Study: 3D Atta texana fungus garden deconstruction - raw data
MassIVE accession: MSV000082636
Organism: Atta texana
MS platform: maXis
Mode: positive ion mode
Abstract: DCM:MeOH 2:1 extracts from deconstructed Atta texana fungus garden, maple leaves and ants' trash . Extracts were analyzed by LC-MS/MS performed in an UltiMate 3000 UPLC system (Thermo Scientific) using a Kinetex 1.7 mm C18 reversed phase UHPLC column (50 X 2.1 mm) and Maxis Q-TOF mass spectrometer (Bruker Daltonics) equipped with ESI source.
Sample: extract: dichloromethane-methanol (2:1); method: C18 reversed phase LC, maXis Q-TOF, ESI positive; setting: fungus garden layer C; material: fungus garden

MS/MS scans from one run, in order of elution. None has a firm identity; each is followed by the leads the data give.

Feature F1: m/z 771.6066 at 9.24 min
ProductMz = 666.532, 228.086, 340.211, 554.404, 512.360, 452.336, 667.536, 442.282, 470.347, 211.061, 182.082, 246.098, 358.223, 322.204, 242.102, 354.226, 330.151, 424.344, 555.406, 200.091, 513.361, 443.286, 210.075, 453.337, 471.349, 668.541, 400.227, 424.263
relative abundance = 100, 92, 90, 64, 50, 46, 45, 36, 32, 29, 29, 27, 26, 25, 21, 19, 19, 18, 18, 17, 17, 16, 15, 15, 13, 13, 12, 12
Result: Likely formula C43H79NO9 ([M+NH4]+, ion C43H83N2O9+). (p = 0.77).
Annotated peaks: 666.532 C39H72NO7+ loss of C4H11NO2; 554.404 C31H56NO7+; 512.360 C28H50NO7+; 470.347 C26H48NO6+; 452.336 C26H46NO5+; 442.282 C23H40NO7+; 358.223 C18H32NO6+; 354.226 C19H32NO5+; 340.211 C18H30NO5+; 322.204 C21H26N2O+•; 246.098 C10H16NO6+; 242.102 C11H16NO5+; 228.086 C10H14NO5+; 211.061 C10H11O5+; 210.075 C10H12NO4+; 200.091 C9H14NO4+

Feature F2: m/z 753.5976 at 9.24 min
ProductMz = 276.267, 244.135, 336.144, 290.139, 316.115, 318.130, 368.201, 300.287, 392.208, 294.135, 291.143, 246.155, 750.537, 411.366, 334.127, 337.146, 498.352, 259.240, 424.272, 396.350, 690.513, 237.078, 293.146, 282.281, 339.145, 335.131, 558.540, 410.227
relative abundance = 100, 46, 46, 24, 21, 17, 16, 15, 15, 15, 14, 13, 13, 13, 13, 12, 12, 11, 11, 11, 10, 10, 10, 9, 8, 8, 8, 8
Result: Ion formula probably C43H81N2O8+. (p = 0.65).
Annotated peaks: 498.352 C28H50O7+•; 396.350 C27H44N2+•; 339.145 C17H23O7+; 336.144 C17H22NO6+; 334.127 C17H20NO6+; 318.130 C14H22O8+•; 316.115 C14H20O8+•; 294.135 C15H20NO5+; 291.143 C13H23O7+; 290.139 C16H20NO4+; 276.267 C19H34N+

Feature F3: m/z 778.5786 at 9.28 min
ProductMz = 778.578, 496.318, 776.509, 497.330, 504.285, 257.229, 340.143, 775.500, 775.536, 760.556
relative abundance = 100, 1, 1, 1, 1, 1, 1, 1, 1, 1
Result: Ion formula probably C43H81NNaO9+. This scan alone may not settle the call.

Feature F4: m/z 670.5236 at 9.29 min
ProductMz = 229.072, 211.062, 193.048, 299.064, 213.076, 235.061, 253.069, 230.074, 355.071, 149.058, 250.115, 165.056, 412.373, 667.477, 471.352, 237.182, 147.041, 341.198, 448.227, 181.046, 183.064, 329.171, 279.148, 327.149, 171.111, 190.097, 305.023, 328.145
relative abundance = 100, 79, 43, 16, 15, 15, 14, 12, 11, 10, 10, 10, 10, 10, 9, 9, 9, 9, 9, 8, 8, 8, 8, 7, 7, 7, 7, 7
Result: Ion formula probably C38H72NO8+. This scan alone may not settle the call.

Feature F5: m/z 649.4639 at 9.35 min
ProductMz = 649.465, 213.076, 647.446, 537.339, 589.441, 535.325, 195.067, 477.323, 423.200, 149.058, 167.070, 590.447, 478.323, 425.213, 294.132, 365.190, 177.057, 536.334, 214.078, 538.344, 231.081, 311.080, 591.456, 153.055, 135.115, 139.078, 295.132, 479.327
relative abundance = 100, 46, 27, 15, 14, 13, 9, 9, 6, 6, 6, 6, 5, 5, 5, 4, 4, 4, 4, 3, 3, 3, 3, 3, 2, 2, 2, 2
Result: Precursor loses C2H4O2 to 589.441. Small ions: 153.055 C8H9O3+.

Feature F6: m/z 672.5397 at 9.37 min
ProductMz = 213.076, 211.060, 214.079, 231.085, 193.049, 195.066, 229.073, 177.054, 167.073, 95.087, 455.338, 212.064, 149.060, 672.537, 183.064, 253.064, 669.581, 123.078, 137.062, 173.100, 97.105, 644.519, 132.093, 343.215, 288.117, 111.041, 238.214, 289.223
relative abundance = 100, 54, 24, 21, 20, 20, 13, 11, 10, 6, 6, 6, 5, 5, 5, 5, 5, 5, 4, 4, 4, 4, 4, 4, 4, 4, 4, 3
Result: Ion formula probably C38H74NO8+. (p = 0.63).
Annotated peaks: 672.537 C38H74NO8+ precursor; 455.338 C26H47O6+; 231.085 C10H15O6+; 213.076 C10H13O5+; 211.060 C10H11O5+; 195.066 C10H11O4+; 193.049 C10H9O4+; 183.064 C9H11O4+; 177.054 C10H9O3+; 167.073 C12H9N+•; 149.060 C9H9O2+

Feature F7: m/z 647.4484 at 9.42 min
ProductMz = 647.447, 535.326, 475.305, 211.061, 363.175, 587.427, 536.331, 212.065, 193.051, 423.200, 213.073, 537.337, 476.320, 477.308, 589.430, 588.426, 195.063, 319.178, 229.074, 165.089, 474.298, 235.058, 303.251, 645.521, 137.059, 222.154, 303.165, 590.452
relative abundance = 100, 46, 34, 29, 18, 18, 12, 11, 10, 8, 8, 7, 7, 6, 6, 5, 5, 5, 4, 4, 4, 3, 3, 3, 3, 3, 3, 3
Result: Likely formula C36H64O8 ([M+Na]+, ion C36H64NaO8+). This scan alone may not settle the call. (p = 0.80).
Annotated peaks: 647.447 C36H64NaO8+ precursor; 587.427 C34H60NaO6+ loss of C2H4O2; 537.337 C28H50NaO8+ loss of C8H14; 535.326 C28H48NaO8+ loss of C8H16; 475.305 C26H44NaO6+ loss of C10H20O2; 423.200 C20H32NaO8+; 235.058 C10H12NaO5+; 213.073 C8H14NaO5+; 195.063 C8H12NaO4+; 165.089 C8H14NaO2+; 137.059 C8H9O2+

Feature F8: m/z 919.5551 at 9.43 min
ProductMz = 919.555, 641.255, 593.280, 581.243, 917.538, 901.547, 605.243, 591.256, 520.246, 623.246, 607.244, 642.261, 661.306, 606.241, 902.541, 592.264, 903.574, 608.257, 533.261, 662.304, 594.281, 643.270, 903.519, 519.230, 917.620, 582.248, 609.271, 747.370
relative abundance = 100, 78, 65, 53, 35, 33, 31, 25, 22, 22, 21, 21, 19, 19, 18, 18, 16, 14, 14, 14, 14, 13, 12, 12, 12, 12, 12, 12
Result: Likely formula C55H74N4O8 ([M+H]+, ion C55H75N4O8+). (p = 0.75).
Annotated peaks: 919.555 C55H75N4O8+ precursor; 901.547 C55H73N4O7+ loss of H2O; 661.306 C41H43NO7+•; 623.246 C35H35N4O7+; 609.271 C35H37N4O6+; 607.244 C36H35N2O7+; 605.243 C37H35NO7+•; 592.264 C32H38N3O8+; 591.256 C32H37N3O8+•; 581.243 C35H35NO7+•; 533.261 C26H37N4O8+; 519.230 C33H31N2O4+

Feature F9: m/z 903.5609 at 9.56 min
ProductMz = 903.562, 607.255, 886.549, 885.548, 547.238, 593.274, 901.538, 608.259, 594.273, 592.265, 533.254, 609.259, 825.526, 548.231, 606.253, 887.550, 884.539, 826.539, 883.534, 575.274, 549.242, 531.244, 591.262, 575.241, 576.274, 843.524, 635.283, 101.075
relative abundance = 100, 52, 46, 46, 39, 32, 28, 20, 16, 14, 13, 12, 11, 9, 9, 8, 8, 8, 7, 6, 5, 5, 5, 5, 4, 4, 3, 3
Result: Likely formula C55H74N4O7 ([M+H]+, ion C55H75N4O7+). Class: Tetrapyrroles and derivatives. (p = 0.79).
Annotated peaks: 903.562 C55H75N4O7+ precursor; 885.548 C55H73N4O6+ loss of H2O; 884.539 C55H72N4O6+•; 825.526 C50H71N3O7+•; 635.283 C37H39N4O6+; 607.255 C35H35N4O6+; 594.273 C36H38N2O6+•; 593.274 C35H37N4O5+; 592.265 C35H36N4O5+•; 591.262 C35H35N4O5+; 576.274 C37H38NO5+; 575.274 C33H39N2O7+; 575.241 C37H35O6+; 548.231 C34H32N2O5+•

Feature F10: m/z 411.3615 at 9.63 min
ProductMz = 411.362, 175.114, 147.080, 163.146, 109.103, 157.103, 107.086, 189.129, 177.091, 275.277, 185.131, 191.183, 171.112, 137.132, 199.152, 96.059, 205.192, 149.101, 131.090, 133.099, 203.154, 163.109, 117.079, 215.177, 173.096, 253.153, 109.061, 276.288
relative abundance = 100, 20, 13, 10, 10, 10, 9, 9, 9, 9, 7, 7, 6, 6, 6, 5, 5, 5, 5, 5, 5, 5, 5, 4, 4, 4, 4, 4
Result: Ion formula probably C29H47O+.

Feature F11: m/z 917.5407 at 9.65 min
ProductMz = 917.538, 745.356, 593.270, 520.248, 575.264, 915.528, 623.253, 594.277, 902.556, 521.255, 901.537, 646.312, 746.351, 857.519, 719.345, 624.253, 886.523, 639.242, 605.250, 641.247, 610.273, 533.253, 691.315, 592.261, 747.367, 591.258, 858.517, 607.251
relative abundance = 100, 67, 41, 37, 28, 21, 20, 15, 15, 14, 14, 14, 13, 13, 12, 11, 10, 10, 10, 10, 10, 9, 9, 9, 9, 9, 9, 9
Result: Precursor loses C2H4O2 to 857.519.

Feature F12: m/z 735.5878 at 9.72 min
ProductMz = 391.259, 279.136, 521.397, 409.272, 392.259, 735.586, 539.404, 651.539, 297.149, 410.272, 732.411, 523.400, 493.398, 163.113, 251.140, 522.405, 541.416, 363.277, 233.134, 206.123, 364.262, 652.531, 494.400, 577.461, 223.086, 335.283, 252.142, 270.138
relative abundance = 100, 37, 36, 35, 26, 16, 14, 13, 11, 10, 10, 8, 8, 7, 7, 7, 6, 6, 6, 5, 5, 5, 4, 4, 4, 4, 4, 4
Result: Ion formula probably C43H79N2O7+. (p = 0.59).
Annotated peaks: 735.586 C43H79N2O7+ precursor; 652.531 C42H70NO4+ loss of CH9NO3; 539.404 C30H55N2O6+ loss of C13H24O; 521.397 C30H53N2O5+; 493.398 C29H53N2O4+; 391.259 C22H35N2O4+; 364.262 C25H34NO+; 297.149 C19H21O3+; 279.136 C19H19O2+; 251.140 C13H19N2O3+; 223.086 C14H11N2O+

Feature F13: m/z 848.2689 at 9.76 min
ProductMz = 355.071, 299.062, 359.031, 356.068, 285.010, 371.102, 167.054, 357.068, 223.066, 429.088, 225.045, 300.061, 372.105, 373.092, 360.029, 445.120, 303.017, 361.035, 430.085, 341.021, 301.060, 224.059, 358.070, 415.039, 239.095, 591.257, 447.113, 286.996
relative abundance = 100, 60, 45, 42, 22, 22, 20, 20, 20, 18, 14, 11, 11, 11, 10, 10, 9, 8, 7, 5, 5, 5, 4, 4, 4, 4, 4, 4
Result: Likely siloxane background ion. (p = 0.95)

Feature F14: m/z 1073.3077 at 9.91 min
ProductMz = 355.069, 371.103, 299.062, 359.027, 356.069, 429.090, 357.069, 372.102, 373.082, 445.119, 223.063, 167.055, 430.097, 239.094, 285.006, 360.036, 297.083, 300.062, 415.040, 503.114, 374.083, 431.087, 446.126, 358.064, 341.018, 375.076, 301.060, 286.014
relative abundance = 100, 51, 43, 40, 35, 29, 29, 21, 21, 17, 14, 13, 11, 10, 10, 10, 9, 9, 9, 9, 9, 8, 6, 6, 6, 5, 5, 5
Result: Likely siloxane background ion. (p = 0.95)

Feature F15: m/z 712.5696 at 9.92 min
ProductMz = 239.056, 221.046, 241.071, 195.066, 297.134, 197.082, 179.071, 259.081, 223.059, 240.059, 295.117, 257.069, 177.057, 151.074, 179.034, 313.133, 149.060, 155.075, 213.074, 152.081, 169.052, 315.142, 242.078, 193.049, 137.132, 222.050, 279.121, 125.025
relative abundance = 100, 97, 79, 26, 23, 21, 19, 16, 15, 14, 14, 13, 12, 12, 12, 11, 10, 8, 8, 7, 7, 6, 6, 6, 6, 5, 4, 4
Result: Small ions: 152.081 C7H10N3O+, 137.132 C10H17+.

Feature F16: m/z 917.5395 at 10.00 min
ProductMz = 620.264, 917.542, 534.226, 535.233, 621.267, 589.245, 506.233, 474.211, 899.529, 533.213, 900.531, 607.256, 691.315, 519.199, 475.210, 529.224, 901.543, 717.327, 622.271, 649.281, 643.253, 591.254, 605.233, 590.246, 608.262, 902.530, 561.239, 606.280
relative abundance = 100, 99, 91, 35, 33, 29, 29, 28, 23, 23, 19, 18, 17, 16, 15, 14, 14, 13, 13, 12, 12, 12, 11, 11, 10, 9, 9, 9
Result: Likely formula C55H72N4O8 ([M+H]+, ion C55H73N4O8+). This scan alone may not settle the call. (p = 0.72).
Annotated peaks: 917.542 C55H73N4O8+ precursor; 899.529 C55H71N4O7+ loss of H2O; 717.327 C42H45N4O7+; 691.315 C40H43N4O7+; 649.281 C40H41O8+; 643.253 C40H37NO7+•; 620.264 C38H38NO7+; 608.262 C37H38NO7+; 607.256 C35H35N4O6+; 606.280 C33H40N3O8+; 589.245 C35H33N4O5+; 561.239 C35H33N2O5+; 534.226 C34H32NO5+; 533.213 C29H31N3O7+•; 519.199 C30H31O8+; 506.233 C33H32NO4+; 474.211 C25H32NO8+

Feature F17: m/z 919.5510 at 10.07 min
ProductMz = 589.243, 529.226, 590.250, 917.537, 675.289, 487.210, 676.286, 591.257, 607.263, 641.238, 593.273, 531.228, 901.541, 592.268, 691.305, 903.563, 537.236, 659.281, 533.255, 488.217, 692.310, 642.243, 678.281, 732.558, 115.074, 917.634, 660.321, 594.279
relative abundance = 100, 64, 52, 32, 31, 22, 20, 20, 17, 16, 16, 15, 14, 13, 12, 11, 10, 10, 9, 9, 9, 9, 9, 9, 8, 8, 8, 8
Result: Ion formula probably C55H73N4O8+. What was isolated is the M+2 isotope of that ion. (p = 0.59)

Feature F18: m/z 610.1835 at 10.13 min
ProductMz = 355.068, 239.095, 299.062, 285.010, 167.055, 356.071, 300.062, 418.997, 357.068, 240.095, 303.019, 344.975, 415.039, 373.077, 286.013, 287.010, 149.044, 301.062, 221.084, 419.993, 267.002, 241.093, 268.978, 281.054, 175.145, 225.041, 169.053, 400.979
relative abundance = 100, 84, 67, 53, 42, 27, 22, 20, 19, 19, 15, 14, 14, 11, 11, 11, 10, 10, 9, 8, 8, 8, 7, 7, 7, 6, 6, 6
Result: Likely siloxane background ion. (p = 0.95)

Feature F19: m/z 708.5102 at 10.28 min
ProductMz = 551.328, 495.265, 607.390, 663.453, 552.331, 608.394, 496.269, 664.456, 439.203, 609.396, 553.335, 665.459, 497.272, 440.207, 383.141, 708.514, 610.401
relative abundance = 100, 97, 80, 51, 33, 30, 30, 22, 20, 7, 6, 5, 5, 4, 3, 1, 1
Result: Precursor loses C2H7N to 663.453. Tentative formulas, best first: C37H76NO7P2+, score 0.12.
